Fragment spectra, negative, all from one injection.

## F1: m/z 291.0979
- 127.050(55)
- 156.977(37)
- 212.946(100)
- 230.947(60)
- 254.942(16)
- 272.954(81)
Best ion formula, uncertain: C14H15N2O5-. Some main peaks are unassigned, so the spectrum may be mixed. The spectrum may be mixed. Observed at 4.0 min. CE 30.

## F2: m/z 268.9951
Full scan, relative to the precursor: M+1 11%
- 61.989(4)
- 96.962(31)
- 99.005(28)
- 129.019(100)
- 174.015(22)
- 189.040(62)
Likely formula C7H10O9S ([M-H]-, ion C7H9O9S-). Estimated probability 0.74. Observed at 4.0 min. CE 30.
Peaks:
- 189.040: C7H9O6- (loss of SO3)
- 129.019: C5H5O4-
Ranked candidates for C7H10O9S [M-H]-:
- COC1=C(OS(=O)(=O)O)C(=O)OC1C(O)CO (in silico), p=0.13
- COC1=C(OS(=O)(=O)O)C(C(O)CO)OC1=O (in silico), p=0.08
- other, p=0.79

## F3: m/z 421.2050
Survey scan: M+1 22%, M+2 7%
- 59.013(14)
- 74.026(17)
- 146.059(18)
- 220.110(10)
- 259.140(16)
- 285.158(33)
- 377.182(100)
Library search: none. No formula scored well. By mass alone: 74.026 C2H4NO2-, 59.013 C2H3O2-. Possible markers: 74.026 (glycinate). Observed at 4.0 min. CE 30.

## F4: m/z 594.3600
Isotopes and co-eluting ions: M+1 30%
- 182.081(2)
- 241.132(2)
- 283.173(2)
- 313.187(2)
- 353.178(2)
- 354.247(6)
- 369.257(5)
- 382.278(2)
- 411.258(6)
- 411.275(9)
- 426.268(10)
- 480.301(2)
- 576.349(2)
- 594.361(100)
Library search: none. No formula scored well. Precursor loses H2O to 576.349. Observed at 4.0 min. CE 30.

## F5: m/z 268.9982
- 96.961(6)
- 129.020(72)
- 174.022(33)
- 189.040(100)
Likely formula C7H10O9S ([M-H]-, ion C7H9O9S-). Estimated probability 0.74. Observed at 4.0 min. CE 30.
Peaks:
- 189.040: C7H9O6- (loss of SO3)
- 129.020: C5H5O4-
- 96.961: HO4S-
Ranked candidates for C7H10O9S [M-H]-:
- COC1=C(OS(=O)(=O)O)C(=O)OC1C(O)CO (in silico), p=0.13
- COC1=C(OS(=O)(=O)O)C(C(O)CO)OC1=O (in silico), p=0.08
- other, p=0.79

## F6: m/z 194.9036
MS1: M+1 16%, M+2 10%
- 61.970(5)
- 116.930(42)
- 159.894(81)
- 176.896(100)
Likely inorganic or metal-containing ion. Estimated probability 0.80. Observed at 4.1 min. CE 30.

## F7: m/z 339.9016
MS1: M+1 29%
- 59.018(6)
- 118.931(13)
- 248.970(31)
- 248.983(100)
Likely inorganic or metal-containing ion. A better scan would help confirm this. Estimated probability 0.78. Observed at 4.1 min. CE 30.

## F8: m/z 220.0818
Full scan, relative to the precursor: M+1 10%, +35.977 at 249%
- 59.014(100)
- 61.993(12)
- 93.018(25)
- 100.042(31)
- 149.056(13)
Likely formula C8H15NO6 ([M-H]-, ion C8H14NO6-). Estimated probability 0.76. Observed at 4.1 min. CE 30.
Peaks:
- 93.018: C2H5O4-
- 59.014: C2H3O2-
Ranked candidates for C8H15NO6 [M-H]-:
- N-acetylglucosamine, CC(=O)NC1C(O)OC(CO)C(O)C1O, p=0.30
- other, p=0.70

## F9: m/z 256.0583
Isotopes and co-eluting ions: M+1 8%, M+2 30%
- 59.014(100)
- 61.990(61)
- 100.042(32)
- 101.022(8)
Best ion formula, uncertain: C8H15ClNO6-. Likely class: Organooxygen compounds. Estimated probability 0.55. Observed at 4.1 min. CE 30.
Peaks:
- 100.042: C4H6NO2-
- 59.014: C2H3O2-

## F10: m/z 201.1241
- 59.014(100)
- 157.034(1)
Best ion formula, uncertain: C9H17N2O3-. A better scan would help confirm this. Estimated probability 0.84. The spectrum may be mixed. Observed at 4.1 min. CE 30.
Peaks:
- 59.014: C2H3O2-

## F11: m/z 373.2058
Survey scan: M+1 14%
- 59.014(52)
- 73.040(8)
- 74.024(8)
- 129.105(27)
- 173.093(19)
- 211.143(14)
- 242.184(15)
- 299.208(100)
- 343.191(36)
Best ion formula, uncertain: C16H29N4O6-. Estimated probability 0.80. Observed at 4.1 min. CE 30.
Peaks:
- 299.208: C14H27N4O3- (loss of C2H2O3)
- 173.093: C7H13N2O3-
- 129.105: C6H13N2O-
- 74.024: C2H4NO2-
- 73.040: C2H5N2O-
- 59.014: C2H3O2-

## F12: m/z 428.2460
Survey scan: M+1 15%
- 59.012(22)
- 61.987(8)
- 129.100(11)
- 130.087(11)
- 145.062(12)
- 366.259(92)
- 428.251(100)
Best ion formula, uncertain: C21H39N3O2PS-. A better scan would help confirm this. Observed at 4.1 min. CE 30.

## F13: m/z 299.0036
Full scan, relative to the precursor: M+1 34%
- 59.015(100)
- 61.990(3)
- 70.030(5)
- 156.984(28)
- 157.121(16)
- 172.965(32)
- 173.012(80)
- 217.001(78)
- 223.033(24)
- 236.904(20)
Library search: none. No formula scored well. By mass alone: 70.030 C3H4NO-, 59.015 C2H3O2-. Observed at 4.2 min. CE 30.

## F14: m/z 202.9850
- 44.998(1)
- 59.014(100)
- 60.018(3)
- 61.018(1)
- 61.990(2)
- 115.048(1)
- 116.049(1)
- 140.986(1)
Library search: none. Tentative formulas, best first: C6H4ClN2O4-, score 0.28. By mass alone: 59.014 C2H3O2-. The spectrum may be mixed. Observed at 4.2 min. CE 30.

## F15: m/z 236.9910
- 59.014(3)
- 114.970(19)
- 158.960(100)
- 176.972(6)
Likely inorganic or metal-containing ion. Estimated probability 0.80. Observed at 4.2 min. CE 30.

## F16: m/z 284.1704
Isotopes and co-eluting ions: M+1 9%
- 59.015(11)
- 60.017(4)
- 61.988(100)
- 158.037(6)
Best ion formula, uncertain: C11H26NO7-. Estimated probability 0.57. Observed at 4.2 min. CE 30.
Peaks:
- 59.015: C2H3O2-

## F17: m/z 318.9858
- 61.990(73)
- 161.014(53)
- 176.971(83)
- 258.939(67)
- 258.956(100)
Likely inorganic or metal-containing ion. A better scan would help confirm this. Estimated probability 0.51. Observed at 4.2 min. CE 30.

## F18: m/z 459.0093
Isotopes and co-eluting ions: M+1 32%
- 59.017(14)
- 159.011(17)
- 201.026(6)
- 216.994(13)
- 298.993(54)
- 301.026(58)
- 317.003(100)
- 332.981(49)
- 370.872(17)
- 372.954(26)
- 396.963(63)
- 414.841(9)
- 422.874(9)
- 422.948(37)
Likely inorganic or metal-containing ion. A better scan would help confirm this. Estimated probability 0.78. Observed at 4.2 min. CE 30.

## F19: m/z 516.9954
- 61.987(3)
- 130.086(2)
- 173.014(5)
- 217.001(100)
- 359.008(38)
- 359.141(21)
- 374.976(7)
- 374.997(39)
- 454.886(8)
Likely metal adduct ion. Estimated probability 0.51. Observed at 4.2 min. CE 30.

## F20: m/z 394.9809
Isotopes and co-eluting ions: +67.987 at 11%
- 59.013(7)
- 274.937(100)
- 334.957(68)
Likely inorganic or metal-containing ion. Estimated probability 0.80. Observed at 4.3 min. CE 30.

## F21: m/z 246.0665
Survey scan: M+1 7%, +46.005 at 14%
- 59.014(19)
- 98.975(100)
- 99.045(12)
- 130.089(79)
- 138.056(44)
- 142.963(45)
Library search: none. No formula scored well. By mass alone: 130.089 C6H12NO2-, 59.014 C2H3O2-. Observed at 4.3 min. CE 30.

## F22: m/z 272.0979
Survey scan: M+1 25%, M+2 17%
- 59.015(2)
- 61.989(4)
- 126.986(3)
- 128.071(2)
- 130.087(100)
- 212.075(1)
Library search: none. Tentative formulas, best first: C12H18NO4S-, score 0.13. Observed at 4.3 min. CE 30.

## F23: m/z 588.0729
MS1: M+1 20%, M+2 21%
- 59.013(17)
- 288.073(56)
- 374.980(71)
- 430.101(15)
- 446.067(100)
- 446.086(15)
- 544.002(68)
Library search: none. Tentative formulas, best first: C29H19NO11P-, score 0.18. By mass alone: 59.013 C2H3O2-. Observed at 4.3 min. CE 30.

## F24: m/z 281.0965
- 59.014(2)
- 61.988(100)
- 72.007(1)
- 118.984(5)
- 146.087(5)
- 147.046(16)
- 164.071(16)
Ion formula C9H17N2O8-; adduct and structure open. A better scan would help confirm this. Estimated probability 0.94. Observed at 4.3 min. CE 30.

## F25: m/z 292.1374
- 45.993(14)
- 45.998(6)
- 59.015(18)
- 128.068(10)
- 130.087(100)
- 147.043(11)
Best ion formula, uncertain: C12H22NO7-. A better scan would help confirm this. Estimated probability 0.78. Observed at 4.3 min. CE 30.
Peaks:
- 147.043: C9H7O2-
- 130.087: C6H12NO2-
- 59.015: C2H3O2-
Ranked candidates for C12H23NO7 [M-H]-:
- CCC(C)C(N)C(=O)OCC1OC(O)C(O)C(O)C1O, p=0.11
- CC(C)CC(N)C(=O)OC1C(O)C(O)OC(CO)C1O, p=0.03
- CC(C)CC(N)C(=O)OCC1OC(O)C(O)C(O)C1O, p=0.03
- other, p=0.83

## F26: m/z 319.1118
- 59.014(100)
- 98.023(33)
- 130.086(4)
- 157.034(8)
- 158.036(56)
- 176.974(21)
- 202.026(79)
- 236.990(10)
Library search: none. Tentative formulas, best first: C12H19N2O8-, score 0.20. By mass alone: 59.014 C2H3O2-. The spectrum may be mixed. Observed at 4.3 min. CE 30.

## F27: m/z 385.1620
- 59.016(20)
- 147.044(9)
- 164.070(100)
Best ion formula, uncertain: C17H25N2O8-. Estimated probability 0.59. Observed at 4.3 min. CE 30.
Peaks:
- 164.070: C9H10NO2-
- 147.044: C9H7O2-

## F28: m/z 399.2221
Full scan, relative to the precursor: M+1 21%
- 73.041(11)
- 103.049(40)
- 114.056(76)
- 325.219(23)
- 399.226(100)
Likely formula C18H32N4O6 ([M-H]-, ion C18H31N4O6-). Likely class: Polypeptides. A better scan would help confirm this. Estimated probability 0.91. Observed at 4.3 min. CE 30.
Peaks:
- 399.226: precursor
- 114.056: C5H8NO2-
- 73.041: C2H5N2O-

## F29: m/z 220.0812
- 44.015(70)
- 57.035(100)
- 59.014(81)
Likely formula C8H15NO6 ([M-H]-, ion C8H14NO6-). Estimated probability 0.78. Observed at 4.3 min. CE 30.
Peaks:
- 59.014: C2H3O2-
- 57.035: C3H5O-
- 44.015: CH2NO-

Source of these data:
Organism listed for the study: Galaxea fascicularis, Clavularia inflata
MS platform: ABI Sciex 6600 TripleTOF
This injection: material: whole coral holobiont; time: 72 h; method: HILIC, negative mode; treatment: heat stress (33 °C); chromatography: HILIC; ACQUITY UPLC BEH Amide (100 x 2.1mm,1.7um)
Data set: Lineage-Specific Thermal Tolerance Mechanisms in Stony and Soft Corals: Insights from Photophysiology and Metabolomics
